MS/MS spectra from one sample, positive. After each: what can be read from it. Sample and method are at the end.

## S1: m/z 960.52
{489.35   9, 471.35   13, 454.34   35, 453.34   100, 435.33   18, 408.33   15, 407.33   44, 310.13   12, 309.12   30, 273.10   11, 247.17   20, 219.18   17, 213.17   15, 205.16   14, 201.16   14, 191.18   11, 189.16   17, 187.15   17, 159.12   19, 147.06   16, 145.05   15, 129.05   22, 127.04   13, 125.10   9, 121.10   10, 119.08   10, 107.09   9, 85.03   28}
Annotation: Tentative composition C47H78NO19+. RT = 162 s

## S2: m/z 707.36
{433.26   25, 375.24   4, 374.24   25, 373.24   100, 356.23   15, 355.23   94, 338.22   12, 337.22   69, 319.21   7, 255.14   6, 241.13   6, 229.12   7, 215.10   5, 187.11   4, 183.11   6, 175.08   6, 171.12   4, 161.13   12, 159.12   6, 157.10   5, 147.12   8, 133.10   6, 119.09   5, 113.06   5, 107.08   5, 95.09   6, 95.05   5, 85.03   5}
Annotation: Tentative composition C37H55O13+. RT = 167 s

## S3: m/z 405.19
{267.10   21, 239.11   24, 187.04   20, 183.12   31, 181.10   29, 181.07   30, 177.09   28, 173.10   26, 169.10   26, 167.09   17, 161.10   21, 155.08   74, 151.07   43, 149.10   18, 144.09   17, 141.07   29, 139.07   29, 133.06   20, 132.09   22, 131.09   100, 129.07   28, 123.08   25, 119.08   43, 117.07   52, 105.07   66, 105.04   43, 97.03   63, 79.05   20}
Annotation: Ion C22H29O7+, likely [M+H]+ of C22H28O7; structure open. RT = 177 s.
Chance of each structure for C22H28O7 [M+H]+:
  Trichorabdal B, C=C1C(=O)C23CC1CC(O)C2C1(CCCC(C)(COC(C)=O)C1C=O)COC3=O (20%)
  Isodonal, C=C1C(=O)C23CC1CC(O)C2C1(COC3=O)C(OC(C)=O)CCC(C)(C)C1C=O (19%)
  C=C1C(=O)C23CC1CCC2C1(CCC(O)C(C)(COC(C)=O)C1C=O)COC3=O (5%)
  none of these (56%)

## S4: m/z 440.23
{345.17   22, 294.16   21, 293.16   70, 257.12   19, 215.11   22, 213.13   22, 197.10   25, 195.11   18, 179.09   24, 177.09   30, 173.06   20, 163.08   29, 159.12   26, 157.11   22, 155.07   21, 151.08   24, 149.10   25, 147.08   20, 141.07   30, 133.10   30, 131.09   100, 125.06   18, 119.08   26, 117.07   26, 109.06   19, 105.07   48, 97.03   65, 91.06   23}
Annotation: Tentative composition C22H34NO8+. The call may need more than this one scan. RT = 179 s

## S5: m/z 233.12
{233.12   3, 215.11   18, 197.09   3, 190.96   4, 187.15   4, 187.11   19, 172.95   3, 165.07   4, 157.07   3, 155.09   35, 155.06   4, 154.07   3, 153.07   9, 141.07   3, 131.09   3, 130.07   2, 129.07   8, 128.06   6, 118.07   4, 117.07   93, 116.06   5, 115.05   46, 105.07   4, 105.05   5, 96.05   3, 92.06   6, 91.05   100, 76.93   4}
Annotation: [M+H]+ of C14H16O3; a weak lead is Dihydrokavain, COC1=CC(=O)OC(CCc2ccccc2)C1 or something close to it. Likely class: Kavalactones. RT = 194 s.
Chance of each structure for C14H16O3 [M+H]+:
  Dihydrokavain, COC1=CC(=O)OC(CCc2ccccc2)C1 (44%)
  4-methoxy-5-methyl-5-(2-phenylethyl)furan-2-one, COC1=CC(=O)OC1(C)CCc1ccccc1 (11%)
  3-methoxy-2-(3-phenylpropyl)-2H-furan-5-one, COC1=CC(=O)OC1CCCc1ccccc1 (7%)
  none of these (38%)

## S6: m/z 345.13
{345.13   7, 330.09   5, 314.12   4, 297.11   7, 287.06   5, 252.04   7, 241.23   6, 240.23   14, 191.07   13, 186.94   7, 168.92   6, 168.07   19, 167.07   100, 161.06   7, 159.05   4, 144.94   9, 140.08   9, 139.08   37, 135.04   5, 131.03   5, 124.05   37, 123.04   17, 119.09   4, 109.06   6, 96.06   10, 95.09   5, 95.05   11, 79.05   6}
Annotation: Ion C19H21O6+, likely [M+H]+ of C19H20O6; structure open. RT = 196 s

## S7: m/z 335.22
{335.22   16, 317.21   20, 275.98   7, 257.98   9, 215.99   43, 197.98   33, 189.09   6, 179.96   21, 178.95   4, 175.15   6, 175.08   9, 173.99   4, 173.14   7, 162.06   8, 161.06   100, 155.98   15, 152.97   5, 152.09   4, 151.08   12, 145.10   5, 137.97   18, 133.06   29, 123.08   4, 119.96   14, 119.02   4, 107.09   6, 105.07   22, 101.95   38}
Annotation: Ion C20H31O4+, likely [M+H]+ of C20H30O4; structure open. RT = 197 s

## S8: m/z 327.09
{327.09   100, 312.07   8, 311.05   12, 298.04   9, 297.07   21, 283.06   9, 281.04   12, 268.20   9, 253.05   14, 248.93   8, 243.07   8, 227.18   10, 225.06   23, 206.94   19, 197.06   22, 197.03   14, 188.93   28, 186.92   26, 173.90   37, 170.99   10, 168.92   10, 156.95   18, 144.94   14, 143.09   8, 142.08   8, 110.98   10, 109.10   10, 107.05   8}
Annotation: Tentative composition C18H15O6+. RT = 199 s

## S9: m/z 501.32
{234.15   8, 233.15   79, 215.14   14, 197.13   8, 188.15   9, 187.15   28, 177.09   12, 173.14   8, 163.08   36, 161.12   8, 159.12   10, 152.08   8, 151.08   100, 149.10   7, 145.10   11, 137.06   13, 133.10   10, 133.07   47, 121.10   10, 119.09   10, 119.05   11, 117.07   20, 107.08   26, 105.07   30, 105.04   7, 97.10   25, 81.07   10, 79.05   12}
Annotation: Tentative composition C30H45O6+. RT = 207 s

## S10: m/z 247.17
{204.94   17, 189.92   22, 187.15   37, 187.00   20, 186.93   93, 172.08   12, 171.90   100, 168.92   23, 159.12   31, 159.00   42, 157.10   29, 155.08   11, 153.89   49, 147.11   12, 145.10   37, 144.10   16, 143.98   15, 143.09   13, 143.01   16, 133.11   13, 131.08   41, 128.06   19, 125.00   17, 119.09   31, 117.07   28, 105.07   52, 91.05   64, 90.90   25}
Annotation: The ion is C16H23O2+. RT = 235 s

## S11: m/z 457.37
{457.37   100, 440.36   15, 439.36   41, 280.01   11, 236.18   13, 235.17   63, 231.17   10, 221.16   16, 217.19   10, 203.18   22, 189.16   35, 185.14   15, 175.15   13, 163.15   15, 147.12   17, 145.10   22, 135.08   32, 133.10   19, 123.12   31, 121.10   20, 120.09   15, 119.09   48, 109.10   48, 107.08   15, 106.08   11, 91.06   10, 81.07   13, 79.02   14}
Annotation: Ion C30H49O3+, likely [M+H]+ of C30H48O3; structure open. RT = 249 s.
Chance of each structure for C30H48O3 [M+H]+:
  Katonic acid, CC1(C(=O)O)CCC2(C)CCC3(C)C(=CCC4C5(C)CCC(O)C(C)(C)C5CCC43C)C2C1 (16%)
  Dulcioic acid, CC1C(C(=O)O)CCC2(C)CCC3(C)C(=CCC4C5(C)CCC(O)C(C)(C)C5CCC43C)C12 (7%)
  Oleanolic acid, CC1(C)CCC2(C(=O)O)CCC3(C)C(=CCC4C5(C)CCC(O)C(C)(C)C5CCC43C)C2C1 (5%)
  none of these (72%)

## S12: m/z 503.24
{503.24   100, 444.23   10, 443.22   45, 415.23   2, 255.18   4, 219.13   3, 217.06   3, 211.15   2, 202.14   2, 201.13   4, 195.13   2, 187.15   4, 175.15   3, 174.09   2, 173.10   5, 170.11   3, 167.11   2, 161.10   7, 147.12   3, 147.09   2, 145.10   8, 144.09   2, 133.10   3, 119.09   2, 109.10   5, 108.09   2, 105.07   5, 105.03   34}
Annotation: Tentative composition C29H36NaO6+. RT = 260 s

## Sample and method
Acquired on: Maxis II HD Bruker q-TOF
Sample: run type: standard
Data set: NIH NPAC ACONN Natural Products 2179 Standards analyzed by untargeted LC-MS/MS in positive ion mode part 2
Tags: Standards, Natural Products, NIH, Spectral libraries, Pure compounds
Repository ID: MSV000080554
